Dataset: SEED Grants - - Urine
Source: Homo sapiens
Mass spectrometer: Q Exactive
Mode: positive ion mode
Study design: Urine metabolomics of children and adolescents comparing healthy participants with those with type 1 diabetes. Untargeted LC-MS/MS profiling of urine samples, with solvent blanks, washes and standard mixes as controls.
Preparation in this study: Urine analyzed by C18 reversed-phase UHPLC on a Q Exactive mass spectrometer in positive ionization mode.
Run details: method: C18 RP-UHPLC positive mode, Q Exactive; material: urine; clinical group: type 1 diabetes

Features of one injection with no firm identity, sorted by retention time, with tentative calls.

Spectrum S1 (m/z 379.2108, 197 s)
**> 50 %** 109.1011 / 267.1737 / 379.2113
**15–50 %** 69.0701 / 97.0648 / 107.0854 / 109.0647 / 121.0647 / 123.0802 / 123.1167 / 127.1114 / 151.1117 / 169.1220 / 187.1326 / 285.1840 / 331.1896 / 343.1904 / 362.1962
Likely 18-hydroxycortisol, CC12CCC(=O)C=C1CCC1C2C(O)CC2(CO)C1CCC2(O)C(=O)CO or a close isomer (C21H30O6, [M+H]+). Likely class: Steroids and steroid derivatives. (p = 0.74).
Peak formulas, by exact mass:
  m/z 69.0701 C5H9+
  m/z 97.0648 C6H9O+
  m/z 107.0854 C8H11+
  m/z 109.0647 C7H9O+
  m/z 109.1011 C8H13+
  m/z 121.0647 C8H9O+
  m/z 123.0802 C8H11O+
  m/z 123.1167 C9H15+
  m/z 127.1114 C8H15O+
  m/z 151.1117 C10H15O+
  m/z 169.1220 C10H17O2+
  m/z 187.1326 C10H19O3+
  m/z 267.1737 C19H23O+
  m/z 285.1840 C19H25O2+ loss of C2H6O4
  m/z 331.1896 C20H27O4+ loss of CH4O2
  m/z 343.1904 C21H27O4+ loss of 2 H2O
  m/z 379.2113 C21H31O6+ precursor
Candidates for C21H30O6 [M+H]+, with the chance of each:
  18-hydroxycortisol, CC12CCC(=O)C=C1CCC1C2C(O)CC2(CO)C1CCC2(O)C(=O)CO 0.06
  CC12CCC(=O)C=C1CCC1C2C(O)CC23COC(O)(CO)C2(O)CCC13 0.04
  other 0.90

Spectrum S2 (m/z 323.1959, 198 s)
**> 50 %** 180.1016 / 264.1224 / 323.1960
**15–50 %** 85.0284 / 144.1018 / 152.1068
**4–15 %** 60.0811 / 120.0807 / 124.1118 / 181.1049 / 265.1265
Likely formula C17H26N2O4 ([M+H]+, ion C17H27N2O4+). (p = 0.80).
Peak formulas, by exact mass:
  m/z 60.0811 C3H10N+
  m/z 85.0284 C4H5O2+
  m/z 120.0807 C8H10N+
  m/z 124.1118 C8H14N+
  m/z 144.1018 C7H14NO2+
  m/z 152.1068 C9H14NO+
  m/z 180.1016 C10H14NO2+
  m/z 264.1224 C14H18NO4+ loss of C3H9N
  m/z 323.1960 C17H27N2O4+ precursor
Candidates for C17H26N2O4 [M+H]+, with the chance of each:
  CCCCc1ccc(C(=O)OC(CC(=O)[O-])C[N+](C)(C)C)nc1 (in silico) 0.17
  other 0.83

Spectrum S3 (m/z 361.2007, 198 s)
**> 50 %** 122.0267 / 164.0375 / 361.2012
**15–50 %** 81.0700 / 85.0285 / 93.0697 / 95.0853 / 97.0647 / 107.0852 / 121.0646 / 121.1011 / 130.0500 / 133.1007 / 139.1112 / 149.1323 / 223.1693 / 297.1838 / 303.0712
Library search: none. No formula scored well. Precursor loses CH2O2 + H2O to 297.1838. Fragments with one fitting formula: 149.1323 C11H17+, 133.1007 C10H13+, 130.0500 C5H8NO3+, 121.1011 C9H13+, 121.0646 C8H9O+, 107.0852 C8H11+, 97.0647 C6H9O+, 95.0853 C7H11+, 93.0697 C7H9+, 85.0285 C4H5O2+, 81.0700 C6H9+.

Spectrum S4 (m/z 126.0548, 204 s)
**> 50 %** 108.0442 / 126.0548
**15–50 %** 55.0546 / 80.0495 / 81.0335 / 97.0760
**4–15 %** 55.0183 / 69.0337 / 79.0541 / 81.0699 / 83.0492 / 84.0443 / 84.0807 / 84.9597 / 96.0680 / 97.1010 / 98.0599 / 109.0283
Likely formula C6H7NO2 ([M+H]+, ion C6H8NO2+). (p = 0.87).
Peak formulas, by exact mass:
  m/z 55.0183 C3H3O+ loss of C3H5NO
  m/z 55.0546 C4H7+ loss of C2HNO2
  m/z 69.0337 C4H5O+ loss of C2H3NO
  m/z 80.0495 C5H6N+ loss of CH2O2
  m/z 81.0335 C5H5O+ loss of CH3NO
  m/z 83.0492 C5H7O+ loss of HNCO
  m/z 84.0443 C4H6NO+ loss of C2H2O
  m/z 98.0599 C5H8NO+ loss of CO
  m/z 108.0442 C6H6NO+ loss of H2O
  m/z 109.0283 C6H5O2+ loss of NH3
  m/z 126.0548 C6H8NO2+ precursor

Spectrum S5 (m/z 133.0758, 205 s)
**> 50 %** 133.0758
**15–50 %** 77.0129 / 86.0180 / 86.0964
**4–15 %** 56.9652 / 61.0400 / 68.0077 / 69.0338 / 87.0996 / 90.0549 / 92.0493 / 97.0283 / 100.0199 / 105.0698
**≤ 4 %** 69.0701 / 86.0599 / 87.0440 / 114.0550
Best ion formula, uncertain: C8H9N2+.

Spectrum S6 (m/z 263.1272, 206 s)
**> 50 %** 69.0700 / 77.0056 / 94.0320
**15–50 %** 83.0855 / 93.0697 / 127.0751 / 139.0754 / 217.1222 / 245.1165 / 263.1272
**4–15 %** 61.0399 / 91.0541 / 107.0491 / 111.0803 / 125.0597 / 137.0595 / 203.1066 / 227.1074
Ion formula C15H19O4+; adduct and structure open. (p = 1.00).
Peak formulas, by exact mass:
  m/z 69.0700 C5H9+
  m/z 83.0855 C6H11+
  m/z 91.0541 C7H7+
  m/z 93.0697 C7H9+
  m/z 107.0491 C7H7O+
  m/z 111.0803 C7H11O+
  m/z 125.0597 C7H9O2+
  m/z 127.0751 C7H11O2+
  m/z 137.0595 C8H9O2+
  m/z 139.0754 C8H11O2+
  m/z 203.1066 C13H15O2+ loss of C2H4O2
  m/z 217.1222 C14H17O2+ loss of CH2O2
  m/z 227.1074 C15H15O2+ loss of 2 H2O
  m/z 245.1165 C15H17O3+ loss of H2O
  m/z 263.1272 C15H19O4+ precursor

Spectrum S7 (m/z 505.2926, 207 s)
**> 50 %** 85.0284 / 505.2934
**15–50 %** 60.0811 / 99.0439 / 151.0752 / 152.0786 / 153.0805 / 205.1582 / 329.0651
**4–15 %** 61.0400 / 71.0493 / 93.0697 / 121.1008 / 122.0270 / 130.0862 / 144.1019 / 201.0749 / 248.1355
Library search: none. Candidate ion formulas, none certain: C24H45N2O7S+, score 0.08. Fragments with one fitting formula: 144.1019 C7H14NO2+, 130.0862 C6H12NO2+, 121.1008 C9H13+, 93.0697 C7H9+, 85.0284 C4H5O2+, 71.0493 C4H7O+, 60.0811 C3H10N+.

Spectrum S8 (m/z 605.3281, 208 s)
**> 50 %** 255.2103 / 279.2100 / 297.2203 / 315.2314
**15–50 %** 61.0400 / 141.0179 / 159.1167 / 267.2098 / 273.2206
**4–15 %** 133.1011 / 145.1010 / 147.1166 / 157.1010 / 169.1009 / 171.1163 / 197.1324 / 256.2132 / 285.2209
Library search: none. Candidate ion formulas, none certain: C28H49N2O12+, score 0.20. Fragments with one fitting formula: 171.1163 C13H15+, 169.1009 C13H13+, 159.1167 C12H15+, 157.1010 C12H13+, 147.1166 C11H15+, 145.1010 C11H13+, 133.1011 C10H13+.

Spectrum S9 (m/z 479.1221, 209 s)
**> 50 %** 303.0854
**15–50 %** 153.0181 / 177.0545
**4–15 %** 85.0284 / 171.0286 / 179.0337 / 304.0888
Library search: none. Candidate ion formulas, none certain: C28H19N2O6+, score 0.08. Fragments with one fitting formula: 85.0284 C4H5O2+.

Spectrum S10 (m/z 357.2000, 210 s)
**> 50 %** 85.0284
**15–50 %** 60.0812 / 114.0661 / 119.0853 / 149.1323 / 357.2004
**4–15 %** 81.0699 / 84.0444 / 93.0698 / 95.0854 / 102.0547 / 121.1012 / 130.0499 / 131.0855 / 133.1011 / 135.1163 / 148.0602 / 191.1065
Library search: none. Candidate ion formulas, none certain: C17H29N2O6+, score 0.16. Fragments with one fitting formula: 149.1323 C11H17+, 135.1163 C10H15+, 133.1011 C10H13+, 131.0855 C10H11+, 130.0499 C5H8NO3+, 121.1012 C9H13+, 119.0853 C9H11+, 114.0661 C4H8N3O+, 102.0547 C4H8NO2+, 95.0854 C7H11+, 93.0698 C7H9+, 85.0284 C4H5O2+, 84.0444 C4H6NO+, 81.0699 C6H9+, 60.0812 C3H10N+.

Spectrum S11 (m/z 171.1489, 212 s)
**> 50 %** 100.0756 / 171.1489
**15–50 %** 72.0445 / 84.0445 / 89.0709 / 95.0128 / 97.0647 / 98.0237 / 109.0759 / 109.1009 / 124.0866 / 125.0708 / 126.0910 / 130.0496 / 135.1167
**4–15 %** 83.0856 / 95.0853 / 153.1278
Likely formula C9H18N2O ([M+H]+, ion C9H19N2O+). (p = 0.82).
Peak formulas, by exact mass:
  m/z 72.0445 C3H6NO+ loss of C6H13N
  m/z 83.0856 C6H11+ loss of C3H8N2O
  m/z 84.0445 C4H6NO+ loss of C5H13N
  m/z 89.0709 C3H9N2O+ loss of C6H10
  m/z 95.0853 C7H11+ loss of C2H8N2O
  m/z 97.0647 C6H9O+ loss of C3H10N2
  m/z 100.0756 C5H10NO+ loss of C4H9N
  m/z 109.0759 C6H9N2+ loss of C3H10O
  m/z 109.1009 C8H13+ loss of CH6N2O
  m/z 126.0910 C7H12NO+ loss of C2H7N
  m/z 171.1489 C9H19N2O+ precursor

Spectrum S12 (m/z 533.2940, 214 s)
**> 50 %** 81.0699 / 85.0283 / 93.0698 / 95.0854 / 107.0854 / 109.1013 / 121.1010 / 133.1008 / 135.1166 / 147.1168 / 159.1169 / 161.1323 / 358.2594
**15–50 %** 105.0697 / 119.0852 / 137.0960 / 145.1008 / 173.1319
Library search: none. Candidate ion formulas, none certain: C26H45O11+, score 0.80. If right, neutral C26H44O11, [M+H]+. If C26H45O11+: assigned ions: 173.1319 C13H17+, 161.1323 C12H17+, 159.1169 C12H15+, 147.1168 C11H15+, 145.1008 C11H13+, 137.0960 C9H13O+, 135.1166 C10H15+, 133.1008 C10H13+, 121.1010 C9H13+, 119.0852 C9H11+, 109.1013 C8H13+, 107.0854 C8H11+, 105.0697 C8H9+, 95.0854 C7H11+, 93.0698 C7H9+, 85.0283 C4H5O2+, 81.0699 C6H9+.

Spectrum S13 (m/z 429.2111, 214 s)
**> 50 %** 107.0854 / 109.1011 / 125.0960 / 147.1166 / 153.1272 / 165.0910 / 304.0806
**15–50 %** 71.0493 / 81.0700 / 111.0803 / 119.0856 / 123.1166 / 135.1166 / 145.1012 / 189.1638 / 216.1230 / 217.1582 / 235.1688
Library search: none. No formula scored well. Fragments with one fitting formula: 153.1272 C10H17O+, 147.1166 C11H15+, 145.1012 C11H13+, 135.1166 C10H15+, 125.0960 C8H13O+, 123.1166 C9H15+, 119.0856 C9H11+, 111.0803 C7H11O+, 109.1011 C8H13+, 107.0854 C8H11+, 81.0700 C6H9+, 71.0493 C4H7O+.

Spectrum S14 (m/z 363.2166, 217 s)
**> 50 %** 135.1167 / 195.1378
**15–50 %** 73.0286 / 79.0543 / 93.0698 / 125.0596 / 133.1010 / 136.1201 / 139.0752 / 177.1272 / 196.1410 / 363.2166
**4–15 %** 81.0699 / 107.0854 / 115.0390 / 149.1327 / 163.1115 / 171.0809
Best ion formula, uncertain: C21H31O5+. (p = 0.63).
Peak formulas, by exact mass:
  m/z 73.0286 C3H5O2+
  m/z 79.0543 C6H7+
  m/z 81.0699 C6H9+
  m/z 93.0698 C7H9+
  m/z 107.0854 C8H11+
  m/z 115.0390 C5H7O3+
  m/z 125.0596 C7H9O2+
  m/z 133.1010 C10H13+
  m/z 135.1167 C10H15+
  m/z 139.0752 C8H11O2+
  m/z 149.1327 C11H17+
  m/z 163.1115 C11H15O+
  m/z 171.0809 C12H11O+
  m/z 177.1272 C12H17O+
  m/z 195.1378 C12H19O2+
  m/z 363.2166 C21H31O5+ precursor

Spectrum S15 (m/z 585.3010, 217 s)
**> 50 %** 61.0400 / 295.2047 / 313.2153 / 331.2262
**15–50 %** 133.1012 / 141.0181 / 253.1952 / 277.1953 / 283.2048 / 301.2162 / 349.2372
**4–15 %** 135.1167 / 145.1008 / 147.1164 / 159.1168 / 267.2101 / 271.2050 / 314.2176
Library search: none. Candidate ion formulas, none certain: C28H45N2O11+, score 0.29. Fragments with one fitting formula: 159.1168 C12H15+, 147.1164 C11H15+, 145.1008 C11H13+, 135.1167 C10H15+, 133.1012 C10H13+.

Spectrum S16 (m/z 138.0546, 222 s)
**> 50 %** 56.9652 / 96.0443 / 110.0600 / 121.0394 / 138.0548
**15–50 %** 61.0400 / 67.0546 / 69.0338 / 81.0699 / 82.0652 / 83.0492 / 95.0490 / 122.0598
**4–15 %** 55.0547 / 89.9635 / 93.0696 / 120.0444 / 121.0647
Ion formula C7H8NO2+; adduct and structure open. (p = 0.98).
Peak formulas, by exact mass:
  m/z 55.0547 C4H7+ loss of C3HNO2
  m/z 67.0546 C5H7+ loss of C2HNO2
  m/z 69.0338 C4H5O+ loss of C3H3NO
  m/z 82.0652 C5H8N+ loss of C2O2
  m/z 83.0492 C5H7O+ loss of C2HNO
  m/z 95.0490 C6H7O+ loss of HNCO
  m/z 96.0443 C5H6NO+ loss of C2H2O
  m/z 110.0600 C6H8NO+ loss of CO
  m/z 120.0444 C7H6NO+ loss of H2O
  m/z 138.0548 C7H8NO2+ precursor

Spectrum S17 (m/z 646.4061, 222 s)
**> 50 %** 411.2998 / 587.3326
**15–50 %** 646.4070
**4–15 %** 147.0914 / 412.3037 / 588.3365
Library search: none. No formula scored well. Precursor loses C3H9N to 587.3326. Fragments with one fitting formula: 147.0914 C9H11N2+.

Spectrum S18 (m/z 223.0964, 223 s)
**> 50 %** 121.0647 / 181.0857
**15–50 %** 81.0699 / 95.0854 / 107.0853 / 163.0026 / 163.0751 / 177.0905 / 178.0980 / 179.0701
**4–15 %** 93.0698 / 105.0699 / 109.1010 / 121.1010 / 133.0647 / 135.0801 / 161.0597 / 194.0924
Likely formula C12H14O4 ([M+H]+, ion C12H15O4+). (p = 0.82).
Peak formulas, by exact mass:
  m/z 81.0699 C6H9+
  m/z 93.0698 C7H9+
  m/z 95.0854 C7H11+
  m/z 105.0699 C8H9+
  m/z 107.0853 C8H11+
  m/z 109.1010 C8H13+
  m/z 121.0647 C8H9O+
  m/z 121.1010 C9H13+
  m/z 133.0647 C9H9O+ loss of C3H6O3
  m/z 135.0801 C9H11O+ loss of C3H4O3
  m/z 161.0597 C10H9O2+ loss of C2H6O2
  m/z 163.0751 C10H11O2+ loss of C2H4O2
  m/z 177.0905 C11H13O2+ loss of CH2O2
  m/z 178.0980 C11H14O2+•
  m/z 179.0701 C10H11O3+ loss of C2H4O
  m/z 181.0857 C10H13O3+ loss of C2H2O

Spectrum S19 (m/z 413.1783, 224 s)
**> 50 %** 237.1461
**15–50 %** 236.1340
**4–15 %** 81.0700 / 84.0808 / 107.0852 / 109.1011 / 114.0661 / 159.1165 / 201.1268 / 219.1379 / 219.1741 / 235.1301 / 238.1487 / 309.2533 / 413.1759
Likely formula C18H30O9 ([M+Na]+, ion C18H30NaO9+). Another ion of the same compound would help confirm this. (p = 0.80).
Peak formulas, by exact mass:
  m/z 81.0700 C6H9+
  m/z 107.0852 C8H11+
  m/z 109.1011 C8H13+
  m/z 159.1165 C12H15+
  m/z 201.1268 C14H17O+
  m/z 219.1379 C14H19O2+
  m/z 219.1741 C15H23O+
  m/z 235.1301 C12H20NaO3+
  m/z 237.1461 C12H22NaO3+
  m/z 413.1759 C18H30NaO9+ precursor

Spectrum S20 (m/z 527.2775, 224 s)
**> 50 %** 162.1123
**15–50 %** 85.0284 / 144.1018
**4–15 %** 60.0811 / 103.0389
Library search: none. Candidate ion formulas, none certain: C26H43N2O7S+, score 0.36. Fragments with one fitting formula: 162.1123 C7H16NO3+, 144.1018 C7H14NO2+, 103.0389 C4H7O3+, 85.0284 C4H5O2+, 60.0811 C3H10N+.

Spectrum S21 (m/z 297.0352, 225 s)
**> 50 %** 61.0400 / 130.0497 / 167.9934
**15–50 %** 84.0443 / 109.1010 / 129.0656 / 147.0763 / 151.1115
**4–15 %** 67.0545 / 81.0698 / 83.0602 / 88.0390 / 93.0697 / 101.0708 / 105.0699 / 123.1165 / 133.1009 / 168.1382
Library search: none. Candidate ion formulas, none certain: C11H9N2O8+, score 0.63; C12H13N2O3S2+, score 0.33. If right, neutral C11H8N2O8, [M+H]+. Precursor loses C5H7NO3 to 167.9934. Fragments with one fitting formula: 93.0697 C7H9+, 88.0390 C3H6NO2+, 84.0443 C4H6NO+, 81.0698 C6H9+, 67.0545 C5H7+.

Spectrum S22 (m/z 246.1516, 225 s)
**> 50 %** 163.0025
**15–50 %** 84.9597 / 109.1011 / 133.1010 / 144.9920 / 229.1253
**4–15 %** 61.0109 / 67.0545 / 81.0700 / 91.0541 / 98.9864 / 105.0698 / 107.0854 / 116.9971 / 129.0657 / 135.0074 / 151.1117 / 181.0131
Likely formula C12H20O2S ([M+NH4]+, ion C12H24NO2S+). Some main peaks are unassigned, so the spectrum may be mixed.

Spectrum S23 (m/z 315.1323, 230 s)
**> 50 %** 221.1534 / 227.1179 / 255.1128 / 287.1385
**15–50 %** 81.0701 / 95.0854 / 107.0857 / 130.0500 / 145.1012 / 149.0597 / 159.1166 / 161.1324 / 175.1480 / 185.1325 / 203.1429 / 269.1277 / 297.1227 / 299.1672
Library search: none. No formula scored well. Precursor loses H2O to 297.1227, CO to 287.1385, CH2O2 to 269.1277. Fragments with one fitting formula: 161.1324 C12H17+, 159.1166 C12H15+, 145.1012 C11H13+, 130.0500 C5H8NO3+, 107.0857 C8H11+, 95.0854 C7H11+, 81.0701 C6H9+.

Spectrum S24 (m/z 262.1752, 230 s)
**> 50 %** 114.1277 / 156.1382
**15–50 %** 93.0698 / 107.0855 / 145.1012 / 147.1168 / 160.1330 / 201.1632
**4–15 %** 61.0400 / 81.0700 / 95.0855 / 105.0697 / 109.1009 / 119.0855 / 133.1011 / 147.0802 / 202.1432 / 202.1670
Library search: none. Candidate ion formulas, none certain: C11H24N3O4+, score 0.19. Fragments with one fitting formula: 160.1330 C8H18NO2+, 156.1382 C9H18NO+, 114.1277 C7H16N+, 95.0855 C7H11+, 81.0700 C6H9+.

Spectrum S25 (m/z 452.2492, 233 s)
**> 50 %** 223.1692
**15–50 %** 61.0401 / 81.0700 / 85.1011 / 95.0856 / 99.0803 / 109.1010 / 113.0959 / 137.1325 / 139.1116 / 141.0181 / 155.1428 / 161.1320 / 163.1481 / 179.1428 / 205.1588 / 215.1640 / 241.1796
Best ion formula, uncertain: C20H38NO10+. This scan alone may not settle the call. (p = 0.72).
Peak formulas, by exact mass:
  m/z 81.0700 C6H9+
  m/z 85.1011 C6H13+
  m/z 95.0856 C7H11+
  m/z 99.0803 C6H11O+
  m/z 109.1010 C8H13+
  m/z 113.0959 C7H13O+
  m/z 137.1325 C10H17+
  m/z 139.1116 C9H15O+
  m/z 141.0181 C6H5O4+
  m/z 155.1428 C10H19O+
  m/z 161.1320 C12H17+
  m/z 163.1481 C12H19+
  m/z 179.1428 C12H19O+
  m/z 205.1588 C14H21O+
  m/z 215.1640 C12H23O3+
  m/z 223.1692 C14H23O2+
  m/z 241.1796 C14H25O3+
